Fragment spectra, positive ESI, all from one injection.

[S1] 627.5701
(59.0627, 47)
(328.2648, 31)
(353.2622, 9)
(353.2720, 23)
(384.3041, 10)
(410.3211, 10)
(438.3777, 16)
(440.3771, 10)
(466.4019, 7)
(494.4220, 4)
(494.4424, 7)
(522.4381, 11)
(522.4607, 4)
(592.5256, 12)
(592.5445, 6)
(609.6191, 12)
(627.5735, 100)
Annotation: Ion formula probably C37H75N2O5+. Another ion of the same compound would help confirm this. It comes off at 7.9 min.

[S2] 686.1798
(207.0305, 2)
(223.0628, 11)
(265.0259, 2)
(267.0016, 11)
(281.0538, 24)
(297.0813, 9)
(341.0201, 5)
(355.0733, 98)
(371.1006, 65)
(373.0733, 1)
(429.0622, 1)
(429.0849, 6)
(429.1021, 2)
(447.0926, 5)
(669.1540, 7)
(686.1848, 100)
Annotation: Ranked ion formulas (unconfirmed): C24H37N3O18P+, score 0.10; C31H32N3O15+, score 0.09. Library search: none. It comes off at 6.0 min.

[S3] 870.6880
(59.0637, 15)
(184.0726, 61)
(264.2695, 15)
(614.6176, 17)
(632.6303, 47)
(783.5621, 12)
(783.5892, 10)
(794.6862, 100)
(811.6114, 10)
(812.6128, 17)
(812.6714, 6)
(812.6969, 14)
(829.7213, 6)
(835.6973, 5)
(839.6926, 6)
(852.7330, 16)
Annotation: Composition C50H97NO8P+; not identified further. It comes off at 8.3 min.

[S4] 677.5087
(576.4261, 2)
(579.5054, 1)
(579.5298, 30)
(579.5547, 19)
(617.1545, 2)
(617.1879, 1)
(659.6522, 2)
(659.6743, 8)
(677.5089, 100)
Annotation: Ion formula probably C37H74O8P+. Another ion of the same compound would help confirm this. It comes off at 8.7 min.

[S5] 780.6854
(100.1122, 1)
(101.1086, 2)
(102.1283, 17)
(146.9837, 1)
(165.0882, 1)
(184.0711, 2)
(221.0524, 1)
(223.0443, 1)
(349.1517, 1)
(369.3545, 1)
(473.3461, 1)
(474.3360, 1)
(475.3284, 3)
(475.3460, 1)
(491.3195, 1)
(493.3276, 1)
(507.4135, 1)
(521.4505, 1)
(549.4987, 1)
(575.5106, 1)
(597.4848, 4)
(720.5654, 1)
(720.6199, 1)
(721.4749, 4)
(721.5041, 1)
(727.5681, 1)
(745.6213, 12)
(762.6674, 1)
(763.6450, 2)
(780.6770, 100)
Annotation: Small ions: 102.1283 C6H16N+, 101.1086 C5H13N2+. No formula scored well. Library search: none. It comes off at 8.8 min.

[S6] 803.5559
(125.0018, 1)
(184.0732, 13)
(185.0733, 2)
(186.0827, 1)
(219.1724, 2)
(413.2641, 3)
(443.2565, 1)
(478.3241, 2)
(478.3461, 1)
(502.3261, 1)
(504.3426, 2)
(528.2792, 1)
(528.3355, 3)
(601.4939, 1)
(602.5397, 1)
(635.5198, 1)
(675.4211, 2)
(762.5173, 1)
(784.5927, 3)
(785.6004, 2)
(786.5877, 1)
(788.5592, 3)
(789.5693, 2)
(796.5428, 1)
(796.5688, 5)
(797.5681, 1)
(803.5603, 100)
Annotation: A weak lead: PC 34:4;O2, C42H76NO10P, [M+NH4]+. It comes off at 6.4 min.

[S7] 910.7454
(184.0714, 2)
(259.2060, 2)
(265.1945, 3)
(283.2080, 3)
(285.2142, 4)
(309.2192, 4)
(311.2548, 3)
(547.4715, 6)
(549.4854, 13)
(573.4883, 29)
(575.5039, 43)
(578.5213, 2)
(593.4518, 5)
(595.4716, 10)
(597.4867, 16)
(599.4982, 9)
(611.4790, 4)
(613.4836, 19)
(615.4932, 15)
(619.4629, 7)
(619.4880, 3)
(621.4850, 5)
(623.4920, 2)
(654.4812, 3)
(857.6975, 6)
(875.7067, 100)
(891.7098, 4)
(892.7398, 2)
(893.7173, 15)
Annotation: Ion formula probably C57H100NO7+. It comes off at 8.9 min.

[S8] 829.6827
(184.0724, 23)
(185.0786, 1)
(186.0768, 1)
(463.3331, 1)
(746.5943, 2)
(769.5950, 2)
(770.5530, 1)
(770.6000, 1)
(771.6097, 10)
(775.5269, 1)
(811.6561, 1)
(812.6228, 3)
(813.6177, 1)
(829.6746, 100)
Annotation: Ion formula probably C47H94N2O7P+. It comes off at 7.0 min.

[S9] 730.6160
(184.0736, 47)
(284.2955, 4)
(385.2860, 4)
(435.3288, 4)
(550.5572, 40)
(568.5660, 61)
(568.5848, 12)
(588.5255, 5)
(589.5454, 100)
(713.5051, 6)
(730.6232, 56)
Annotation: Precursor loses C6H10O5 to 568.5660, C6H12O6 to 550.5572. No formula scored well. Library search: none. It comes off at 7.0 min.

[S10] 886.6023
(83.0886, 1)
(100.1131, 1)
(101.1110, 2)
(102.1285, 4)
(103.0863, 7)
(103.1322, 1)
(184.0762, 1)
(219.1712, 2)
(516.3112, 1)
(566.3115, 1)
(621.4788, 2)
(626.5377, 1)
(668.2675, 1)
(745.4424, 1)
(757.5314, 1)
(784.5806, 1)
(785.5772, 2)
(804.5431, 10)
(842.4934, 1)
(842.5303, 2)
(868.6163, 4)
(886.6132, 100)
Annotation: Small ions: 103.0863 C4H11N2O+, 102.1285 C6H16N+, 100.1131 C6H14N+. No formula scored well. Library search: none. It comes off at 5.6 min.

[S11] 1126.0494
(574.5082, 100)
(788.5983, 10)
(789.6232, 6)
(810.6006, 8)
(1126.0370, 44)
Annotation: Ion formula probably C70H138N2NaO6+. Another ion of the same compound would help confirm this. Some main peaks are unassigned, so the spectrum may be mixed. It comes off at 7.2 min.

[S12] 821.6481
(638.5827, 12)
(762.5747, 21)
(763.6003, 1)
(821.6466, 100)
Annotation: Precursor loses C3H9N to 762.5747. Likely the lipid SM 41:2;O2 (C46H91N2O6P, [M+Na]+). It comes off at 7.4 min.

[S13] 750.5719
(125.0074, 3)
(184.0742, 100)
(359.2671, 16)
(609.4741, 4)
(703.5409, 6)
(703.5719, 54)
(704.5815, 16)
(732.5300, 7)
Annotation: Ranked ion formulas (unconfirmed): C40H80NO11+, score 0.21. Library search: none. It comes off at 5.8 min.

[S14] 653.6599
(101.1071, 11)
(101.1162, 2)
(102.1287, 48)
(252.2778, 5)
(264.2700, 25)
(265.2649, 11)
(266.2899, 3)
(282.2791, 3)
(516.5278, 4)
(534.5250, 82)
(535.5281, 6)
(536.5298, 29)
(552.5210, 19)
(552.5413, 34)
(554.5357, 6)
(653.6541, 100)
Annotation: Small ions: 102.1287 C6H16N+, 101.1071 C5H13N2+. No formula scored well. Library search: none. It comes off at 7.1 min.

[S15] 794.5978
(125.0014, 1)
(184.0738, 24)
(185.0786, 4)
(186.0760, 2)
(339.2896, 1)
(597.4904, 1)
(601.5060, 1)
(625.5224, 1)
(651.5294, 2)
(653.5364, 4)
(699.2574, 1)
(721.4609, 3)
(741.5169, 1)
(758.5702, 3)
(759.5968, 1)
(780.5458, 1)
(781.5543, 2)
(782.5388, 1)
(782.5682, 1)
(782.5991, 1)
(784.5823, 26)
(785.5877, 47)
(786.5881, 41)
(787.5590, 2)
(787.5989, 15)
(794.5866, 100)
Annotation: Ion formula probably C46H85NO7P+. Some main peaks are unassigned, so the spectrum may be mixed. It comes off at 6.3 min.

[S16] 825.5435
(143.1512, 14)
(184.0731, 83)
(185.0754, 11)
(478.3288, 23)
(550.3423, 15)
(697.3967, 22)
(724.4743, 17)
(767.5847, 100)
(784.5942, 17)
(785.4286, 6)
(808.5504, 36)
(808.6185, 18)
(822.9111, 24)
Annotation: Ion formula probably C44H78N2O10P+. This scan alone may not settle the call. It comes off at 6.1 min.

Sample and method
Run details: method: reversed-phase LC-MS, positive mode, QTOF; run type: pooled QC
Dataset: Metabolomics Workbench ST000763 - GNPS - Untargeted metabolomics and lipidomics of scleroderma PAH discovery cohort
Tags: Metabolomics Workbench, ST000763, MS analysis
Accession: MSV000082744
